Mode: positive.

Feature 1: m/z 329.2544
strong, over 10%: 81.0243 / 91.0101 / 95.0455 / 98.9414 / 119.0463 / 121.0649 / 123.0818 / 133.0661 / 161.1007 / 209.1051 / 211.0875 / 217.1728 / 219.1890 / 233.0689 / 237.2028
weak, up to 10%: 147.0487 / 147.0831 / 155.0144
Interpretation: Fragments with one fitting formula: 121.0649 C8H9O+. No confident formula. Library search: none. It comes off at 3.4 min.

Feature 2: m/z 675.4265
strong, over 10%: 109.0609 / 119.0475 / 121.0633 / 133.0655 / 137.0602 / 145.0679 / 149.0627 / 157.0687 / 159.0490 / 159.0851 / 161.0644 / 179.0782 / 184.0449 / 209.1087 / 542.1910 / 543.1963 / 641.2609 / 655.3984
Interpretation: Fragments with one fitting formula: 137.0602 C8H9O2+. No confident formula. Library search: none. It comes off at 3.5 min.

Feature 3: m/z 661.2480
strong, over 10%: 513.1729 [C25H30NaO10+] / 525.2101 / 526.2123 / 555.1858 [C29H31O11+] / 556.1888 / 601.2290 [C31H37O12+ (H5NaO2 lost)] / 602.2311 / 603.2302
weak, up to 10%: 184.0449 / 514.1754 / 527.1996 / 528.1962 / 557.1878 / 586.2053 / 587.2093 [C28H36NaO12+ (C3H6O2 lost)] / 604.2317 / 629.2255 / 630.2276
Interpretation: Tentative composition C31H42NaO14+. This scan alone may not settle the call. Estimated probability 0.79. It comes off at 3.6 min.

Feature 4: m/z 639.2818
strong, over 10%: 547.2308 [C30H33N3O7+•] / 548.2350 / 565.2431 [C33H33N4O5+ (C3H6O2 lost)] / 575.2251 / 591.2585 [C35H35N4O5+ (CH4O2 lost)] / 607.2557 [C35H35N4O6+ (CH4O lost)] / 608.2564 / 609.2587 / 623.2844 / 639.2794 [C36H39N4O7+ precursor]
weak, up to 10%: 501.2227 / 534.2214 / 535.2310 / 549.2384 / 576.2304 / 579.2508 [C35H35N2O6+ (CH4N2O lost)] / 592.2634 / 597.2705 [C34H37N4O6+ (C2H2O lost)]
Interpretation: Ion C36H39N4O7+, likely [M+H]+ of C36H38N4O7; structure open. Likely class: Tetrapyrroles and derivatives. Estimated probability 0.75. It comes off at 3.6 min.
Structure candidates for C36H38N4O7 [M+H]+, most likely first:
- C=CC1=C(C)C(C=C2N=C(C3=c4[nH]c(=Cc5[nH]c(C=O)c(C)c5CC)c(C)c4C(=O)C3C(=O)OC)C(CCC(=O)OC)C2C)=NC1=O 19%
- C=Cc1c2[nH]c(c1CO)C=C1NC(=C3c4[nH]c(c(C)c4C(=O)C3C(=O)OC)C=c3[nH]c(c(C=O)c3CC)=C2)C(CCC(=O)OC)C1C 7%
- C=Cc1c2[nH]c(c1C)C=C1NC(=C3c4[nH]c(c(CO)c4C(=O)C3C(=O)OC)C=c3[nH]c(c(C=O)c3CC)=C2)C(CCC(=O)OC)C1C 5%
- not listed 69%

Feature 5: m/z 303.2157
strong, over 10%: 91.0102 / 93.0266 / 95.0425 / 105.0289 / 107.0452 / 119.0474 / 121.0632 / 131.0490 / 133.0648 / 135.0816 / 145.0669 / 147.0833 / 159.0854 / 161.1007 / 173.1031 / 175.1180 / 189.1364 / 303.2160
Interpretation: No confident formula. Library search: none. It comes off at 3.7 min.

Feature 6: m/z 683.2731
strong, over 10%: 463.2095 [C26H29N3O5+•] / 464.2144 / 475.2088 [C24H31N2O8+] / 475.2375 [C32H31N2O2+] / 491.2028 [C24H31N2O9+] / 492.2070 / 505.2182 [C25H33N2O9+] / 519.2369 [C31H35O7+] / 520.2372 / 533.2141 [C29H31N3O7+•] / 534.2198 / 536.2385 [C29H34N3O7+] / 537.2446 / 538.2477 / 564.2347 [C30H34N3O8+] / 579.2583 / 623.2504 [C35H35N4O7+ (C2H4O2 lost)] / 651.2466 [C36H35N4O8+ (CH4O lost)]
Interpretation: Tentative composition C37H39N4O9+. Estimated probability 0.58. It comes off at 3.9 min.

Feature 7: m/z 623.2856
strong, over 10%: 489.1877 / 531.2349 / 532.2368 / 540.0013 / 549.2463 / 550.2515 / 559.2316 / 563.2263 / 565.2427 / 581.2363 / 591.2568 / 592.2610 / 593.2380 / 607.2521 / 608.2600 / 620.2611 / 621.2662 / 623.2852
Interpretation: Tentative composition C35H43O10+. It comes off at 4.0 min.

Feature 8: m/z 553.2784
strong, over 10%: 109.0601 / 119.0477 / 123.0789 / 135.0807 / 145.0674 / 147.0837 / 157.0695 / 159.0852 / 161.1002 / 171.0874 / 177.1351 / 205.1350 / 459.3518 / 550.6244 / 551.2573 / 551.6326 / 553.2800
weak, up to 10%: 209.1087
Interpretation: Tentative composition C30H42NaO8+. This scan alone may not settle the call. Some main peaks are unassigned, so the spectrum may be mixed. It comes off at 4.1 min.

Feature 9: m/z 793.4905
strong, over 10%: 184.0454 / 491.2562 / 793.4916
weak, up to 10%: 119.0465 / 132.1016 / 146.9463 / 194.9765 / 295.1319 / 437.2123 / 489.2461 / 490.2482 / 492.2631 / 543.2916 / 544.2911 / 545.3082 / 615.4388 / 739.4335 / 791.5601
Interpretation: Fragments with one fitting formula: 132.1016 C6H14NO2+. No confident formula. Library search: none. It comes off at 4.4 min.

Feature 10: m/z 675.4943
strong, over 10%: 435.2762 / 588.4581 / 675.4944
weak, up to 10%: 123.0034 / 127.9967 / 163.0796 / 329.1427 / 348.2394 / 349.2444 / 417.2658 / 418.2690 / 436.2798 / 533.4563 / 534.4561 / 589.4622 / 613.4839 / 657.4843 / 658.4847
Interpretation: Ion formula C37H68N2NaO7+; adduct and structure open. It comes off at 5.2 min.

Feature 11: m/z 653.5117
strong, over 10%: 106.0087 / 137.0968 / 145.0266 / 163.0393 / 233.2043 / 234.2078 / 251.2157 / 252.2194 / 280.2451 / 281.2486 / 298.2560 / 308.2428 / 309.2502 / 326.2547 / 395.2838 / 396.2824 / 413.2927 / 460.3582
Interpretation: Ion formula C37H69N2O7+; adduct and structure open. Another ion of the same compound would help confirm this. Some main peaks are unassigned, so the spectrum may be mixed. It comes off at 5.2 min.

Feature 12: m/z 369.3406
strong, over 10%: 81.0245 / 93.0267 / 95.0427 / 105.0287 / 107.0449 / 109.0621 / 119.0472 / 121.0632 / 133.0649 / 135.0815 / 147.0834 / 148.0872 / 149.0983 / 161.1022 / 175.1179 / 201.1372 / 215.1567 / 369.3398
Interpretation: No confident formula. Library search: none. It comes off at 5.5 min.

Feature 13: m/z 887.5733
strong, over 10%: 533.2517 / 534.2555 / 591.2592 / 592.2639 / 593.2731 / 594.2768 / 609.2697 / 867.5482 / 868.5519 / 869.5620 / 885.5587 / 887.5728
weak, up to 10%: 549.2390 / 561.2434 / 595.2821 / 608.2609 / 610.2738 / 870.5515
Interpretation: Ion formula C55H75N4O6+; adduct and structure open. This scan alone may not settle the call. It comes off at 5.9 min.

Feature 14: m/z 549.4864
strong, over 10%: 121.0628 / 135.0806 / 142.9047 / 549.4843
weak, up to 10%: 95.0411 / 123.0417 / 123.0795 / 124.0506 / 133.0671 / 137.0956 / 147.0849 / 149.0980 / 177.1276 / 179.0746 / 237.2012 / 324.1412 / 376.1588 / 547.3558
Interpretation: Fragments with one fitting formula: 135.0806 C9H11O+, 124.0506 C5H6N3O+. No confident formula. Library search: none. It comes off at 6.8 min.

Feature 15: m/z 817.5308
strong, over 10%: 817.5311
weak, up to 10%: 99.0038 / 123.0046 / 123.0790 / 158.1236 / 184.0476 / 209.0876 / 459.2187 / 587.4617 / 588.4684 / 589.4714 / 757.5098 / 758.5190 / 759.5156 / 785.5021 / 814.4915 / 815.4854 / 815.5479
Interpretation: Mass differences fit CH4O to 785.5021, C2H4O2 to 757.5098. No confident formula. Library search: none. It comes off at 8.1 min.

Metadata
Species: Pseudo-nitzschia multistriata
Instrument: impact HD
Material: cells (endometabolome)
Project: Pseudo-nitzschia multistriata
